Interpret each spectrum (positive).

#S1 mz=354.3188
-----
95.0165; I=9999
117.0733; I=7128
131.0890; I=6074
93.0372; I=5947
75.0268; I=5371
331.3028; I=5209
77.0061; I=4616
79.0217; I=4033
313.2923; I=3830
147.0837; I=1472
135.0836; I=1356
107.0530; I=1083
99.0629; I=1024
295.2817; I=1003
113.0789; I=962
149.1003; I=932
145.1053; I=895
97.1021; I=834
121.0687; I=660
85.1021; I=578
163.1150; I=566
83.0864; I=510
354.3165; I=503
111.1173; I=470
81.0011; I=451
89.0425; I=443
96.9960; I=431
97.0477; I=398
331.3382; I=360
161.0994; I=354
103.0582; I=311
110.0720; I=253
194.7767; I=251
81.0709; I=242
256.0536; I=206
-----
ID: Small ions: 97.1021 C7H13+, 85.1021 C6H13+, 83.0864 C6H11+. RT 10.3 min.

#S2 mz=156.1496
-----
110.0717; I=9999
98.0970; I=8593 C6H12N+ loss of C2H6N2
139.1230; I=2483 C8H15N2+ loss of NH3
156.1498; I=1929 C8H18N3+ (precursor)
113.1077; I=1853 C6H13N2+ loss of C2H5N
111.0921; I=1769 C6H11N2+ loss of C2H7N
113.9641; I=1230
97.0766; I=914 C5H9N2+ loss of C3H9N
112.0873; I=747 C5H10N3+ loss of C3H8
115.1065; I=611
96.0814; I=599 C6H10N+ loss of C2H8N2
113.0714; I=591
85.0766; I=519 C4H9N2+ loss of C4H9N
81.0706; I=515 C6H9+ loss of C2H9N3
114.1029; I=460 C5H12N3+ loss of C3H6
138.1027; I=378
98.0719; I=316
139.0870; I=314
95.0609; I=294
83.0610; I=254
99.0921; I=213
-----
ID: C8H18N3+; most likely C8H17N3 as [M+H]+. No structure assigned. (p = 0.82). RT 10.3 min.

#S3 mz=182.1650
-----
157.0060; I=9999
111.0920; I=9272 C6H11N2+ loss of C4H9N
182.1650; I=6640 C10H20N3+ (precursor)
140.9872; I=6010
139.1230; I=5234 C8H15N2+ loss of C2H5N
136.0871; I=4533
113.9640; I=4187
112.0873; I=2946 C5H10N3+ loss of C5H10
131.9744; I=2656
97.0765; I=2334 C5H9N2+ loss of C5H11N
165.1134; I=2160
165.1378; I=2005
140.1181; I=1902 C7H14N3+ loss of C3H6
123.0920; I=1882 C7H11N2+ loss of C3H9N
114.1029; I=1881 C5H12N3+ loss of C5H8
85.0766; I=1798 C4H9N2+ loss of C6H11N
98.0969; I=1771 C6H12N+ loss of C4H8N2
110.0720; I=1684 C5H8N3+ loss of C5H12
138.1024; I=1632 C7H12N3+ loss of C3H8
124.1124; I=1621 C8H14N+ loss of C2H6N2
115.9798; I=1437
96.0812; I=1341 C6H10N+ loss of C4H10N2
109.0766; I=1295 C6H9N2+ loss of C4H11N
112.9671; I=1272
141.1131; I=1178
124.0867; I=1165
95.0610; I=1157 C5H7N2+ loss of C5H13N
158.9963; I=1095
98.0719; I=1036 C4H8N3+ loss of C6H12
139.1075; I=1000
139.9881; I=975
139.0975; I=952
125.1077; I=909 C7H13N2+ loss of C3H7N
165.1016; I=859
137.1075; I=856 C8H13N2+ loss of C2H7N
122.0966; I=832 C8H12N+ loss of C2H8N2
-----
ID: Best ion formula, uncertain: C10H20N3+. The call may need more than this one scan. (p = 0.78). RT 10.3 min.

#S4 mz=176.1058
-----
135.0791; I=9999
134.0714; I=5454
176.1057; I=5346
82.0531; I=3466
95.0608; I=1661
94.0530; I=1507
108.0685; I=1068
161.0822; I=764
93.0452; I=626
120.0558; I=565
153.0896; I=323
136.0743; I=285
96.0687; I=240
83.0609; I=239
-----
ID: Not annotated. RT 10.3 min.

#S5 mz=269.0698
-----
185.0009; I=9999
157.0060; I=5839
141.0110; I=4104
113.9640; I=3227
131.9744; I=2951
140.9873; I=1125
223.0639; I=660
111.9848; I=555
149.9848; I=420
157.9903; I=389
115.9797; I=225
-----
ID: Probably not a sample metabolite as such: iron adduct ion, FeC9H17N4O2+. (p = 0.64). RT 10.3 min.

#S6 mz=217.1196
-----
217.1204; I=9999 C10H13N6+ (precursor)
175.0980; I=5288 C9H11N4+ loss of CH2N2
110.0717; I=4243 C5H8N3+
158.0714; I=4108 C9H8N3+ loss of CH5N3
133.0762; I=2651 C8H9N2+ loss of C2H4N4
85.0515; I=1716
177.1006; I=1496 C8H11N5+•
111.0795; I=1431
176.0925; I=1366 C8H10N5+ loss of C2H3N
134.0716; I=1240
123.0668; I=1208 C5H7N4+ loss of C5H6N2
200.0933; I=1145 C10H10N5+ loss of NH3
135.0669; I=1088 C6H7N4+ loss of C4H6N2
149.0824; I=1012 C7H9N4+ loss of C3H4N2
190.1075; I=637
148.0871; I=436 C8H10N3+ loss of C2H3N3
95.0610; I=424 C5H7N2+
137.0825; I=421
109.0765; I=402 C6H9N2+
161.0826; I=390 C8H9N4+ loss of C2H4N2
174.1030; I=389
108.0562; I=387 C5H6N3+
134.0840; I=382
107.0610; I=367 C6H7N2+
98.0718; I=365 C4H8N3+
159.0667; I=356 C8H7N4+ loss of C2H6N2
122.0716; I=345
200.1188; I=335
136.0748; I=323
81.0454; I=307 C4H5N2+
177.1264; I=306
176.1055; I=305
120.0562; I=300
176.1190; I=295
136.0873; I=287
173.0827; I=237 C9H9N4+ loss of CH4N2
-----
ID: C10H13N6+; most likely C10H12N6 as [M+H]+. No structure assigned. (p = 0.77). RT 10.3 min.

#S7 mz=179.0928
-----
137.0823; I=9999
95.0609; I=4074 C5H7N2+ loss of C3H4N2O
138.1026; I=2546
136.0870; I=1798
162.1024; I=1609
179.0934; I=1399 C8H11N4O+ (precursor)
137.1064; I=1077
111.0920; I=1022 C6H11N2+ loss of C2N2O
110.0717; I=825 C5H8N3+ loss of C3H3NO
97.0765; I=697 C5H9N2+ loss of C3H2N2O
120.0560; I=616
121.0763; I=607 C7H9N2+ loss of CH2N2O
112.0875; I=517 C5H10N3+ loss of C3HNO
109.0765; I=412 C6H9N2+ loss of C2H2N2O
139.1101; I=362
161.0821; I=357
96.0813; I=342
94.0656; I=300
152.1181; I=286
83.0610; I=283
96.0562; I=271
124.0871; I=222
135.0918; I=219
123.0919; I=218
-----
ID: C8H11N4O+; most likely C8H10N4O as [M+H]+. No structure assigned. (p = 0.86). RT 10.3 min.

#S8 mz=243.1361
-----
202.1089; I=9999 C10H12N5+ loss of C2H3N
161.0822; I=8774 C8H9N4+ loss of C4H6N2
220.1196; I=4838
243.1357; I=4411 C12H15N6+ (precursor)
179.0927; I=2644
226.1093; I=940 C12H12N5+ loss of NH3
136.0874; I=918
134.0713; I=866
201.1141; I=786 C11H13N4+ loss of CH2N2
120.0559; I=713
203.1165; I=690
110.0719; I=578 C5H8N3+
83.0610; I=513 C4H7N2+
200.0927; I=507 C10H10N5+ loss of C2H5N
95.0610; I=493 C5H7N2+
160.0878; I=483 C9H10N3+ loss of C3H5N3
216.1250; I=465 C11H14N5+ loss of HCN
93.0454; I=441 C5H5N2+
109.0765; I=422 C6H9N2+
175.0980; I=415 C9H11N4+ loss of C3H4N2
149.0823; I=370
122.0712; I=361
97.0767; I=310
84.0815; I=295
163.0974; I=288
185.0809; I=281
111.0915; I=269
186.0899; I=262
157.0051; I=262
150.9447; I=237
137.0944; I=237
-----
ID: Best ion formula, uncertain: C12H15N6+. This ion alone may not settle the call. (p = 0.88). RT 10.3 min.

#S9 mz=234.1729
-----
234.1728; I=9999 C12H20N5+ (precursor)
176.1178; I=3835 C10H14N3+ loss of C2H6N2
191.1285; I=3632 C10H15N4+ loss of C2H5N
97.0766; I=3298 C5H9N2+
111.0921; I=3088 C6H11N2+
109.0763; I=2959 C6H9N2+
150.1023; I=2658 C8H12N3+ loss of C4H8N2
123.0920; I=2602 C7H11N2+
217.1454; I=2556 C12H17N4+ loss of NH3
110.0722; I=2434 C5H8N3+
112.0878; I=2239 C5H10N3+
136.0877; I=2047
138.1032; I=2033 C7H12N3+ loss of C5H8N2
83.0614; I=1866 C4H7N2+
137.1079; I=1760 C8H13N2+ loss of C4H7N3
125.1081; I=1671 C7H13N2+
124.0875; I=1575
151.1238; I=1443 C9H15N2+ loss of C3H5N3
152.1186; I=1380 C8H14N3+ loss of C4H6N2
122.0722; I=1369
177.1135; I=1329
96.0813; I=1243 C6H10N+
95.0610; I=1199 C5H7N2+
149.1079; I=1172 C9H13N2+ loss of C3H7N3
126.1032; I=1112 C6H12N3+
148.0873; I=1097 C8H10N3+ loss of C4H10N2
98.0971; I=1048 C6H12N+
82.0663; I=1000 C5H8N+
94.0655; I=987 C6H8N+
151.0985; I=981 C7H11N4+ loss of C5H9N
191.1144; I=978
192.1255; I=973 C9H14N5+ loss of C3H6
174.1030; I=973 C10H12N3+ loss of C2H8N2
175.0986; I=966 C9H11N4+ loss of C3H9N
188.0937; I=963
163.0985; I=955 C8H11N4+ loss of C4H9N
-----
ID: Best ion formula, uncertain: C12H20N5+. This ion alone may not settle the call. (p = 0.58). RT 10.3 min.

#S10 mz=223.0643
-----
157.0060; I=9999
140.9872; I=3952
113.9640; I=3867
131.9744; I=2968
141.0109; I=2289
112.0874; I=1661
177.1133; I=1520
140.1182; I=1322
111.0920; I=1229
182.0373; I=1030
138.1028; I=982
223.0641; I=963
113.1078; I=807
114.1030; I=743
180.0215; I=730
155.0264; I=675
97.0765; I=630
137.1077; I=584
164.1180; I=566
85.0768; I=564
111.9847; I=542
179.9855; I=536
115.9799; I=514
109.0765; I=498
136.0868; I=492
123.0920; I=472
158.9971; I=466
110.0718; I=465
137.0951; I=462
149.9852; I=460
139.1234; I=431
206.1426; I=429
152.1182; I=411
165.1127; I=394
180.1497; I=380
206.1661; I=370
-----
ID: Probably not a sample metabolite as such: iron adduct ion, FeC8H18NONa+. (p = 0.91). RT 10.4 min.

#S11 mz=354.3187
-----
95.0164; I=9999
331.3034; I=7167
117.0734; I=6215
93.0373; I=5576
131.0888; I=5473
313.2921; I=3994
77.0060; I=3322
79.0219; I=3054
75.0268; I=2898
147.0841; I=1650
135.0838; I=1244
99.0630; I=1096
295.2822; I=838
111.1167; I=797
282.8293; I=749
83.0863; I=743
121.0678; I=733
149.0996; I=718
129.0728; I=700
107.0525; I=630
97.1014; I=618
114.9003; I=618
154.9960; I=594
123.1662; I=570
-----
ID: Small ions: 111.1167 C8H15+, 97.1014 C7H13+, 83.0863 C6H11+. RT 10.4 min.

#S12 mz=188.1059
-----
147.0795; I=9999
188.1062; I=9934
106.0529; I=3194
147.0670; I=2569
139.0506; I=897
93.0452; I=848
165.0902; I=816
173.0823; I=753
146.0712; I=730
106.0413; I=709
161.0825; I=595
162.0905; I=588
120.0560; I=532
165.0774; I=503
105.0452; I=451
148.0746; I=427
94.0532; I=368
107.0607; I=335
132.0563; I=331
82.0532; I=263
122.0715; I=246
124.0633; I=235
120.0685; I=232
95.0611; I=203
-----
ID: Small ions: 146.0712 C8H8N3+. RT 10.4 min.

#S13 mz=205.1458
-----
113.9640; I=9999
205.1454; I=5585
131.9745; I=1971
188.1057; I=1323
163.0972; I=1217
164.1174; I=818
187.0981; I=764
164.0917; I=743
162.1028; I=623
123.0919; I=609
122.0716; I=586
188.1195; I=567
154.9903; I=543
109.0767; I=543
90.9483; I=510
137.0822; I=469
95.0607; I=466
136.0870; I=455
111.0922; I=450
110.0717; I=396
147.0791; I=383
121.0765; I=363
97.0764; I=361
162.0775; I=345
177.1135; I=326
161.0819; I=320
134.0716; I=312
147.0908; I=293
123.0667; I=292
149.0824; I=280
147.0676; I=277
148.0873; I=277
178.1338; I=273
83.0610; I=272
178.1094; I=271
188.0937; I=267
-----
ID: Small ions: 162.1028 C9H12N3+, 123.0919 C7H11N2+, 109.0767 C6H9N2+. RT 10.4 min.

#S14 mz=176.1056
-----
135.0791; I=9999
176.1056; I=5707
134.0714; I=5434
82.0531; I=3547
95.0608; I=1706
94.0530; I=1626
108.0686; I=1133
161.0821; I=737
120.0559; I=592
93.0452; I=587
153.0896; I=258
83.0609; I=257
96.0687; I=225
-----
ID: No confident match or formula. RT 10.4 min.

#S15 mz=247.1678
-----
124.0872; I=9999
148.0869; I=1205 C8H10N3+ loss of C4H9N3
112.0875; I=1196 C5H10N3+
138.1025; I=1148 C7H12N3+
208.8828; I=1067
136.0871; I=1058
164.1184; I=938 C9H14N3+ loss of C3H5N3
247.1664; I=912 C12H19N6+ (precursor)
111.0919; I=878 C6H11N2+
110.0718; I=852 C5H8N3+
189.1140; I=798 C10H13N4+ loss of C2H6N2
97.0766; I=755 C5H9N2+
123.0917; I=660 C7H11N2+
109.0767; I=641 C6H9N2+
162.1024; I=607 C9H12N3+ loss of C3H7N3
95.0611; I=573 C5H7N2+
230.1412; I=571 C12H16N5+ loss of NH3
226.8942; I=567
83.0611; I=547 C4H7N2+
165.1140; I=536 C8H13N4+ loss of C4H6N2
122.0719; I=482
121.0766; I=470 C7H9N2+
98.0717; I=442 C4H8N3+
107.0610; I=402 C6H7N2+
204.1248; I=397
163.0981; I=396
111.0796; I=360
82.0658; I=343
147.0917; I=338
180.8885; I=327
151.0984; I=320
150.1028; I=310
188.1194; I=309
205.1453; I=305
204.1506; I=299
149.0829; I=271
-----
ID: Best ion formula, uncertain: C12H19N6+. This scan alone may not settle the call. (p = 0.72). RT 10.4 min.

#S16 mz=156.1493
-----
110.0716; I=9999
156.1500; I=7221 C8H18N3+ (precursor)
98.0969; I=6860 C6H12N+ loss of C2H6N2
139.1228; I=5112 C8H15N2+ loss of NH3
97.0765; I=3513 C5H9N2+ loss of C3H9N
111.0918; I=3305 C6H11N2+ loss of C2H7N
139.0868; I=2458
138.1028; I=1992
114.0667; I=1980
98.0480; I=1902
83.0609; I=1658 C4H7N2+ loss of C4H11N
96.0813; I=1556 C6H10N+ loss of C2H8N2
111.0558; I=1538
113.1077; I=1534 C6H13N2+ loss of C2H5N
139.0741; I=1501
82.0659; I=1417 C5H8N+ loss of C3H10N2
84.0815; I=1410 C5H10N+ loss of C3H8N2
85.0764; I=1276 C4H9N2+ loss of C4H9N
112.0873; I=1241 C5H10N3+ loss of C3H8
98.0718; I=1211 C4H8N3+ loss of C4H10
138.1280; I=995
110.0961; I=992 C7H12N+ loss of CH6N2
128.0817; I=977
95.0611; I=976
113.0712; I=853
81.0707; I=823 C6H9+ loss of C2H9N3
138.0668; I=818
114.1031; I=813 C5H12N3+ loss of C3H6
112.1124; I=793 C7H14N+ loss of CH4N2
112.0757; I=759
95.0503; I=722
125.1078; I=713 C7H13N2+ loss of CH5N
100.0504; I=680
86.0604; I=677
84.0564; I=594 C3H6N3+ loss of C5H12
-----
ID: C8H18N3+; most likely C8H17N3 as [M+H]+. No structure assigned. (p = 0.78). RT 10.4 min.

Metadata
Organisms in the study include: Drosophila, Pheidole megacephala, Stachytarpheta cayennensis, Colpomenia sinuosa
Mass spectrometer: Q Exactive
Method: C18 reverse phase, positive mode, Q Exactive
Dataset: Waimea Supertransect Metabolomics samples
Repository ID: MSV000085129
